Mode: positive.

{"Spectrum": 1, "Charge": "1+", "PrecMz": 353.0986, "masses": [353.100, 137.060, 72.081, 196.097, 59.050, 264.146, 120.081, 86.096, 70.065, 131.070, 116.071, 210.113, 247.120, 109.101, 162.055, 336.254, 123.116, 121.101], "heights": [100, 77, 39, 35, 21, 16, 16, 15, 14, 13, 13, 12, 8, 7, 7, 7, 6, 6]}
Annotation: Fragments with one fitting formula: 123.116 C9H15+, 121.101 C9H13+, 120.081 C8H10N+, 116.071 C5H10NO2+, 109.101 C8H13+, 86.096 C5H12N+, 72.081 C4H10N+, 70.065 C4H8N+, 59.050 C3H7O+. Candidate ion formulas, none certain: C16H21N2O3S2+ (97% of fragment height); C15H17N2O8+ (91% of fragment height). Retention 172 s.

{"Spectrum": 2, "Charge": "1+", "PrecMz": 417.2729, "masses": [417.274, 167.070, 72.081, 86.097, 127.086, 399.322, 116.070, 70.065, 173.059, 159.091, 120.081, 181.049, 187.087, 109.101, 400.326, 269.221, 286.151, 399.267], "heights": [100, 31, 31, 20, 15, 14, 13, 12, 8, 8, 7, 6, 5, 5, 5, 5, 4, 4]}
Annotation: Tentative composition C22H38N2NaO4+. This ion alone may not settle the call. Retention 167 s.
Peaks:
- 70.065 C4H8N+
- 72.081 C4H10N+
- 86.097 C5H12N+
- 109.101 C8H13+
- 116.070 C5H10NO2+
- 120.081 C8H10N+
- 127.086 C6H11N2O+
- 159.091 C10H11N2+
- 167.070 C9H11O3+
- 173.059 C11H9O2+
- 181.049 C9H9O4+
- 187.087 C11H11N2O+
- 417.274 precursor

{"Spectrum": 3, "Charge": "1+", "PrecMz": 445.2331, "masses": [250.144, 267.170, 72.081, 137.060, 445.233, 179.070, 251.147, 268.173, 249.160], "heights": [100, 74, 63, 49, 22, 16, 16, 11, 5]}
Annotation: [M+H]+ of C24H32N2O6; best candidate, uncertain: JBIR-94, COc1cc(CCC(=O)NCCCCNC(=O)CCc2ccc(O)c(OC)c2)ccc1O. Retention 169 s.
Peaks:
- 72.081 C4H10N+
- 137.060 C8H9O2+
- 179.070 C10H11O3+
- 249.160 C14H21N2O2+
- 250.144 C14H20NO3+
- 267.170 C14H23N2O3+
- 445.233 precursor
Structure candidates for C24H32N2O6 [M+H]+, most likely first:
- JBIR-94, COc1cc(CCC(=O)NCCCCNC(=O)CCc2ccc(O)c(OC)c2)ccc1O: 0.70
- not listed: 0.30

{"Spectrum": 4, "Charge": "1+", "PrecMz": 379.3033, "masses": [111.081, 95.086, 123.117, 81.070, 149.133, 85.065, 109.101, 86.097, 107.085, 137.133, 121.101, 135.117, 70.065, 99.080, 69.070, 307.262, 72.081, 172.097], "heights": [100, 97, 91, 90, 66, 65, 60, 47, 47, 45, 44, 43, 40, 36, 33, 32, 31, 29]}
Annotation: Fragments with one fitting formula: 149.133 C11H17+, 137.133 C10H17+, 135.117 C10H15+, 123.117 C9H15+, 121.101 C9H13+, 109.101 C8H13+, 107.085 C8H11+, 95.086 C7H11+, 86.097 C5H12N+, 81.070 C6H9+, 72.081 C4H10N+, 70.065 C4H8N+, 69.070 C5H9+. Retention 168 s.

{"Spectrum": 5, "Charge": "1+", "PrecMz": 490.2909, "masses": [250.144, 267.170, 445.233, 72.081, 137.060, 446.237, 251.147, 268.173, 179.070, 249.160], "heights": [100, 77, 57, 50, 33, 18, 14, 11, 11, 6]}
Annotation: Tentative composition C26H40N3O6+. Retention 168 s.
Peaks:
- 72.081 C4H10N+
- 137.060 C8H9O2+
- 179.070 C10H11O3+
- 249.160 C14H21N2O2+
- 250.144 C14H20NO3+
- 267.170 C14H23N2O3+
- 445.233 C24H33N2O6+ (loss of C2H7N)

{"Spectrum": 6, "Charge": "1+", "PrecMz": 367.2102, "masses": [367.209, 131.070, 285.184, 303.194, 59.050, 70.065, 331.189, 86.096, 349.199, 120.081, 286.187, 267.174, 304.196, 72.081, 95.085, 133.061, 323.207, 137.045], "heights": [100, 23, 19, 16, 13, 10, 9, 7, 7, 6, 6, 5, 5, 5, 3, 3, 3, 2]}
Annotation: Mass differences fit H2O to 349.199, 2 H2O to 331.189, CH2O2 + H2O to 303.194. Fragments with one fitting formula: 120.081 C8H10N+, 95.085 C7H11+, 86.096 C5H12N+, 72.081 C4H10N+, 70.065 C4H8N+, 59.050 C3H7O+. Retention 172 s.

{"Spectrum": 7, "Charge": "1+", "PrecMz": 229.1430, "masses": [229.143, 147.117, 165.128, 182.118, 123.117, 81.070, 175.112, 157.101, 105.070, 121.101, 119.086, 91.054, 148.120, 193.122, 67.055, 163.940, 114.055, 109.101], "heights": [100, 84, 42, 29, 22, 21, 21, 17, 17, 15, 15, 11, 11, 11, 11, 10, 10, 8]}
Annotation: Probably FA 12:2;O2, C12H20O4, as [M+H]+. Retention 168 s.
Peaks:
- 67.055 C5H7+
- 81.070 C6H9+
- 91.054 C7H7+
- 105.070 C8H9+
- 109.101 C8H13+
- 119.086 C9H11+
- 121.101 C9H13+
- 123.117 C9H15+
- 147.117 C11H15+ (loss of CH6O4)
- 157.101 C12H13+ (loss of H8O4)
- 165.128 C11H17O+ (loss of CH2O2 + H2O)
- 175.112 C12H15O+ (loss of 3 H2O)
- 193.122 C12H17O2+ (loss of 2 H2O)
- 229.143 precursor

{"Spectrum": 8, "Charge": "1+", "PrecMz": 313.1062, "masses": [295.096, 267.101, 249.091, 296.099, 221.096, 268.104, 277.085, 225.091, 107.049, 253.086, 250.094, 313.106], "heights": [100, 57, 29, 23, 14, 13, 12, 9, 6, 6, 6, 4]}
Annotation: Likely formula C18H16O5 ([M+H]+, ion C18H17O5+). Retention 170 s.
Peaks:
- 107.049 C7H7O+
- 221.096 C16H13O+ (loss of C2H4O4)
- 225.091 C15H13O2+ (loss of C3H4O3)
- 249.091 C17H13O2+ (loss of CH2O2 + H2O)
- 253.086 C16H13O3+ (loss of C2H4O2)
- 267.101 C17H15O3+ (loss of CH2O2)
- 277.085 C18H13O3+ (loss of 2 H2O)
- 295.096 C18H15O4+ (loss of H2O)
- 313.106 precursor

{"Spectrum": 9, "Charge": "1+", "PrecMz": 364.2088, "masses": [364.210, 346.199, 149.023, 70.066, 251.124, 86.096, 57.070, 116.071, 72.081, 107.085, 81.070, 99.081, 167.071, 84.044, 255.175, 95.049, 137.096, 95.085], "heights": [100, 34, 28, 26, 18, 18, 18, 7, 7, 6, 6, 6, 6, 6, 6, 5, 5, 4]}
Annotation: Tentative composition C20H30NO5+. A better scan would help confirm this. Retention 167 s.
Peaks:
- 57.070 C4H9+
- 70.066 C4H8N+
- 72.081 C4H10N+
- 81.070 C6H9+
- 84.044 C4H6NO+
- 86.096 C5H12N+
- 95.049 C6H7O+
- 95.085 C7H11+
- 99.081 C6H11O+
- 107.085 C8H11+
- 116.071 C5H10NO2+
- 137.096 C9H13O+
- 149.023 C8H5O3+
- 167.071 C9H11O3+
- 255.175 C18H23O+
- 346.199 C20H28NO4+ (loss of H2O)
- 364.210 precursor

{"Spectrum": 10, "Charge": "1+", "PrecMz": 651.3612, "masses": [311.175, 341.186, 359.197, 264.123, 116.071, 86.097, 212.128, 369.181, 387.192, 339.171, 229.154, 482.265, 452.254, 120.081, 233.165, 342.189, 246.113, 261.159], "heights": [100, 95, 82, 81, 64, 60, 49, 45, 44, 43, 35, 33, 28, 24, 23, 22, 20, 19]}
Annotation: Tentative composition C32H51N4O10+. Retention 170 s.
Peaks:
- 86.097 C5H12N+
- 116.071 C5H10NO2+
- 120.081 C8H10N+
- 212.128 C11H18NO3+
- 229.154 C11H21N2O3+
- 233.165 C14H21N2O+
- 246.113 C14H16NO3+
- 261.159 C15H21N2O2+
- 264.123 C14H18NO4+
- 311.175 C19H23N2O2+
- 339.171 C20H23N2O3+
- 341.186 C20H25N2O3+
- 359.197 C20H27N2O4+
- 369.181 C21H25N2O4+
- 387.192 C21H27N2O5+

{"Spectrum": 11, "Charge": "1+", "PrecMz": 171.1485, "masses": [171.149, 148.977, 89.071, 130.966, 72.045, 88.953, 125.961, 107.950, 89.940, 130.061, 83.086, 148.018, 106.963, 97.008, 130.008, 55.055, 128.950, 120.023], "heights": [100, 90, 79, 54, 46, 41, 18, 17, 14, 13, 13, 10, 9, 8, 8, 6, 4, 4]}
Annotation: Tentative composition C9H19N2O+. Some main peaks are unassigned, so the spectrum may be mixed. Retention 171 s.

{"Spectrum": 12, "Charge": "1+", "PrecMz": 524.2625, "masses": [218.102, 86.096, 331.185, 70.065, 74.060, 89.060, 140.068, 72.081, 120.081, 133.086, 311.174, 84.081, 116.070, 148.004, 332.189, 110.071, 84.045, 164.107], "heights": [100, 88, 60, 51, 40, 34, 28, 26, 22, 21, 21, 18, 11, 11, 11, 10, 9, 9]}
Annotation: Tentative composition C25H43NNaO7S+. This ion alone may not settle the call. Retention 168 s.
Peaks:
- 70.065 C4H8N+
- 72.081 C4H10N+
- 74.060 C3H8NO+
- 84.045 C4H6NO+
- 84.081 C5H10N+
- 86.096 C5H12N+
- 116.070 C5H10NO2+
- 120.081 C8H10N+
- 140.068 C5H11NNaO2+
- 164.107 C10H14NO+
- 218.102 C9H16NO5+

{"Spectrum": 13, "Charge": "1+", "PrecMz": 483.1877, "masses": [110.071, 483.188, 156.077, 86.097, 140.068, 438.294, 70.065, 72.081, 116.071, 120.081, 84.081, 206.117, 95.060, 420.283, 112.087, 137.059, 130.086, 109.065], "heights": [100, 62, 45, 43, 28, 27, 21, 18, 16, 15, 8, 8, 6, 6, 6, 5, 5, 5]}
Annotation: Fragments with one fitting formula: 120.081 C8H10N+, 116.071 C5H10NO2+, 95.060 C5H7N2+, 86.097 C5H12N+, 84.081 C5H10N+, 72.081 C4H10N+, 70.065 C4H8N+. Retention 170 s.

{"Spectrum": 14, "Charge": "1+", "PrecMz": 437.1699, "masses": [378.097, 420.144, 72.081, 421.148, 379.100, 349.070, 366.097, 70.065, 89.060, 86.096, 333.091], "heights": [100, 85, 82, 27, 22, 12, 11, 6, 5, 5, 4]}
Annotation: Tentative composition C24H25N2O6+. Retention 170 s.
Peaks:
- 70.065 C4H8N+
- 72.081 C4H10N+
- 86.096 C5H12N+
- 349.070 C20H13O6+ (loss of C4H12N2)
- 366.097 C20H16NO6+ (loss of C4H9N)
- 378.097 C21H16NO6+ (loss of C3H9N)
- 420.144 C24H22NO6+ (loss of NH3)

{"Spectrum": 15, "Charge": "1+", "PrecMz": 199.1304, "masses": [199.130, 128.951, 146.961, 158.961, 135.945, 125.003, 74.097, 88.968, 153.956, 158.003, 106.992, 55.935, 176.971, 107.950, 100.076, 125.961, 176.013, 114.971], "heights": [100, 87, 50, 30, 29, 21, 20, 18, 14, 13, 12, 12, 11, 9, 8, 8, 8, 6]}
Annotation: Tentative composition C9H20NaO3+. This ion alone may not settle the call. Some main peaks are unassigned, so the spectrum may be mixed. Retention 171 s.

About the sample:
Organism: Mus musculus
Instrument: Q Exactive
Material: feces
Method: C18 UHPLC, Q Exactive, positive mode
Strain: C57BL/6N
Dataset: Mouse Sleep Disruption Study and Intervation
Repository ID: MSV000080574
